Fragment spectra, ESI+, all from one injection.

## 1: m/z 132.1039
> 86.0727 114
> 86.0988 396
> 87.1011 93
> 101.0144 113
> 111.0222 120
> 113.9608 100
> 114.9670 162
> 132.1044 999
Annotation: Best ion formula, uncertain: C6H14NO2+. Retention time: 49 s.

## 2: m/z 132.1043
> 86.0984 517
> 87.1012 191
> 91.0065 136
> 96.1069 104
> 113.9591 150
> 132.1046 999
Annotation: Best ion formula, uncertain: C6H14NO2+. This scan alone may not settle the call. Retention time: 51 s.

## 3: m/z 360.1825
> 105.0349 152 "C7H5O+"
> 106.0392 31
> 137.1732 35
> 162.9612 36
> 163.0779 999 "C10H11O2+"
> 163.1065 57
> 163.1821 43
> 164.0810 171
> 232.0706 34
Annotation: Composition C20H26NO5+; not identified further. This scan alone may not settle the call. Confidence 0.94. Retention time: 52 s.

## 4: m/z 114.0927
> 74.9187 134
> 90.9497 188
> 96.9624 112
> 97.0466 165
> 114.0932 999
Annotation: Composition C6H12NO+; not identified further. This scan alone may not settle the call. Retention time: 52 s.

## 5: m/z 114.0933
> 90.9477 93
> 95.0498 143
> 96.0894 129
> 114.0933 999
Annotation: Composition C6H12NO+; not identified further. This scan alone may not settle the call. Retention time: 55 s.

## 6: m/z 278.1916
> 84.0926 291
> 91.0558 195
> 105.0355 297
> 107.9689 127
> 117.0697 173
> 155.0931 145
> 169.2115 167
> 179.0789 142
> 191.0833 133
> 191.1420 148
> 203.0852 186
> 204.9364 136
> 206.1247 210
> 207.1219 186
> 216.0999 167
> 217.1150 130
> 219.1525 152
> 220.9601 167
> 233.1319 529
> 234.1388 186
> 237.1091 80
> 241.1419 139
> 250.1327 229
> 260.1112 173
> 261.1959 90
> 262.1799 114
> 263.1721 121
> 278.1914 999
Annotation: Best ion formula, uncertain: C20H24N+. Much of the strong signal is not assigned to this ion. Retention time: 56 s.

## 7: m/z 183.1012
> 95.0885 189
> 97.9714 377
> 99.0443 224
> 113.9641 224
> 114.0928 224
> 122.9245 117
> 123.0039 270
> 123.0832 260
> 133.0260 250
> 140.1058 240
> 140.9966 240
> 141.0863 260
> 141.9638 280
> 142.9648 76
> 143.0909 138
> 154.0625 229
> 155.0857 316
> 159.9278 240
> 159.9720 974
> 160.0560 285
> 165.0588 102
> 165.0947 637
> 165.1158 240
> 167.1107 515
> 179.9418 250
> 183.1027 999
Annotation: Best ion formula, uncertain: C10H15O3+. This scan alone may not settle the call. Much of the strong signal is not assigned to this ion. Retention time: 56 s.

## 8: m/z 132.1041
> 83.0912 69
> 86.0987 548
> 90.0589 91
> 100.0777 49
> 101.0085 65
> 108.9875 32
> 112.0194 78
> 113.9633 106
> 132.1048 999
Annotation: Mass differences fit CH2O2 to 86.0987. Small ions: 86.0987 C5H12N+. Often a marker: 86.0987 (leucine or isoleucine immonium); isomers are possible. Ranked ion formulas (unconfirmed): C6H14NO2+ (38% of fragment height). Retention time: 58 s.

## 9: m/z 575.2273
> 173.0496 121
> 193.0899 190
> 215.0550 170
> 235.1329 119
> 243.7263 119
> 245.1715 116
> 261.0674 126
> 261.1134 278
> 265.1501 154
> 283.9402 126
> 286.1215 142
> 310.9863 126
> 318.0828 192
> 335.1271 170
> 337.1078 865
> 337.1570 119 "C23H22NaO+"
> 338.1082 119
> 340.2410 147
> 353.0867 124
> 363.1187 137
> 365.1363 999 "C20H22NaO5+"
> 366.1411 137
> 367.1530 215 "C20H24NaO5+"
> 417.1262 124
> 435.0271 124
> 435.0893 170
> 464.9744 111
> 477.0188 175
Annotation: C31H36NaO9+; most likely C31H36O9 as [M+Na]+. No structure assigned. This scan alone may not settle the call. Confidence 0.74. Retention time: 59 s.

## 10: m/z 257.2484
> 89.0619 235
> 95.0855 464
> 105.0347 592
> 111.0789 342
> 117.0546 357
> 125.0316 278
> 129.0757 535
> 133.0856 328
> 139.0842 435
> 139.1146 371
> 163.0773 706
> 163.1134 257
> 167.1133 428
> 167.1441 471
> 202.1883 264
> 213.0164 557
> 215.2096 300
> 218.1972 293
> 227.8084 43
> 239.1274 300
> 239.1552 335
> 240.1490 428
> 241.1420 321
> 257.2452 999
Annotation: Small ions: 89.0619 C4H9O2+. Often a marker: 89.0619 (polyethylene glycol unit); isomers are possible. Retention time: 59 s.

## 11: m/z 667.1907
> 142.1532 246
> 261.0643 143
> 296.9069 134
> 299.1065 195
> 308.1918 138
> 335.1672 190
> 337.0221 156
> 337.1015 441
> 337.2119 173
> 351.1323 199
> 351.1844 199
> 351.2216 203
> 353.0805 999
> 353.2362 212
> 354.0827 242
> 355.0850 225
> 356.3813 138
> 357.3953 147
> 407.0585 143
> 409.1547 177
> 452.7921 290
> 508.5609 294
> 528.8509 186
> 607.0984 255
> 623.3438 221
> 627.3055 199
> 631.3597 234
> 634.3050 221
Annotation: Ranked ion formulas (unconfirmed): C30H35O17+ (57% of fragment height). Retention time: 61 s.

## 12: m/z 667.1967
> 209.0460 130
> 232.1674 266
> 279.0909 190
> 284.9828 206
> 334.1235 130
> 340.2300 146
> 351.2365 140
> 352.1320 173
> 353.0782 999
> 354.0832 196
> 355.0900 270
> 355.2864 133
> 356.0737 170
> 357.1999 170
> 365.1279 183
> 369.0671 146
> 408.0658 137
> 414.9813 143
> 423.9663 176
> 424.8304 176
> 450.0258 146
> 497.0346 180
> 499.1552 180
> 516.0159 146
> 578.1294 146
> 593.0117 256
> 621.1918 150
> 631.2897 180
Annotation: Mass differences fit CH2O2 to 621.1918. Ranked ion formulas (unconfirmed): C24H35N4O18+ (85% of fragment height). Retention time: 62 s.

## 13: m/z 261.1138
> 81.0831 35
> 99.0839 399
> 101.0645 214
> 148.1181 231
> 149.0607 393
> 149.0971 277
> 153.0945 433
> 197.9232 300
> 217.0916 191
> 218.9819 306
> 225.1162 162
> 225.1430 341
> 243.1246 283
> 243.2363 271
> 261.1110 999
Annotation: Best ion formula, uncertain: C13H18NaO4+. Another ion of the same compound would help confirm this. Much of the strong signal is not assigned to this ion. Retention time: 64 s.

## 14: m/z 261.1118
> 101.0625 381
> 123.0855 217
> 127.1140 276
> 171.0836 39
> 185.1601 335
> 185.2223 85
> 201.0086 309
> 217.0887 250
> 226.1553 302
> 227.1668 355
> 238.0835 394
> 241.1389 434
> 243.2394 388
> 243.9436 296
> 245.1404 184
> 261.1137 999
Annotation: Best ion formula, uncertain: C13H18NaO4+. Another ion of the same compound would help confirm this. Much of the strong signal is not assigned to this ion. Retention time: 66 s.

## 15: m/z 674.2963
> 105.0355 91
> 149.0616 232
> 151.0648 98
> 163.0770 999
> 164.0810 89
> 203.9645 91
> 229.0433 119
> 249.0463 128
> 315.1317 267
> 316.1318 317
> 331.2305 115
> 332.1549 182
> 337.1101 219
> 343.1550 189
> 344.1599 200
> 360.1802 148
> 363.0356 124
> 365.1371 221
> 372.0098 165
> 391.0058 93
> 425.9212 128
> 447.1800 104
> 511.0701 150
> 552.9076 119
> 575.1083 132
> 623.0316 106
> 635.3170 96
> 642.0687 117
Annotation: Ranked ion formulas (unconfirmed): C31H49NO13P+ (80% of fragment height). Retention time: 67 s.

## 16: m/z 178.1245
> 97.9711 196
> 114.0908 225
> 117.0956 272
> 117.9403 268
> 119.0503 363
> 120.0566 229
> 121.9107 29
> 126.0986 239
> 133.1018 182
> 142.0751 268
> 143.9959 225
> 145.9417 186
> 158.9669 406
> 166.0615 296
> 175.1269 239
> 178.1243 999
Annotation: Best ion formula, uncertain: C11H16NO+. This scan alone may not settle the call. Retention time: 68 s.

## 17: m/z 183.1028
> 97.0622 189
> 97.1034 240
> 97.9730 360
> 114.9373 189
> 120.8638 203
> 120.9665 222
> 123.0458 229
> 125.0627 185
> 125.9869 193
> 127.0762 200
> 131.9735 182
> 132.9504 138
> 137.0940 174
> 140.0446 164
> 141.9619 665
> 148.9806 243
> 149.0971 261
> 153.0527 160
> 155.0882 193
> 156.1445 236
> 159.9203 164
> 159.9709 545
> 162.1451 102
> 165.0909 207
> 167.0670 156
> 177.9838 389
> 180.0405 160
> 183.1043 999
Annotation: Best ion formula, uncertain: C10H15O3+. Much of the strong signal is not assigned to this ion. Retention time: 68 s.

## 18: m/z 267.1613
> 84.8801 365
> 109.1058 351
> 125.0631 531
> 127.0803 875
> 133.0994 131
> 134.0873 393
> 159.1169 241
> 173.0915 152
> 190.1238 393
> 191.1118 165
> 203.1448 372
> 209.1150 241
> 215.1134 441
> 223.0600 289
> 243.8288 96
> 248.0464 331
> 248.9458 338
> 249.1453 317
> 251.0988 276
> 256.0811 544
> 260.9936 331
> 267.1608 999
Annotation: Best ion formula, uncertain: C15H23O4+. This scan alone may not settle the call. Much of the strong signal is not assigned to this ion. Retention time: 69 s.

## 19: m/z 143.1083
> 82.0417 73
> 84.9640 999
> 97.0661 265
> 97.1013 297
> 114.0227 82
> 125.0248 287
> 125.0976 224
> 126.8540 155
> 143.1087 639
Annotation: C8H15O2+; most likely C8H14O2 as [M+H]+. No structure assigned. Retention time: 70 s.

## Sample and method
Species: Homo sapiens
Acquired on: maXis
Preparation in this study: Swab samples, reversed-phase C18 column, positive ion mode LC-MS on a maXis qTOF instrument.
Study design: Skin and body-site metabolomes of human volunteers (surfers) sampled at several body sites. Each volunteer was swabbed at up to nine body sites, allowing comparison of metabolite profiles between body sites.
Sample: material: swab, eye; method: C18 column, positive mode, maXis
Project: Surferbiome Morocco
Repository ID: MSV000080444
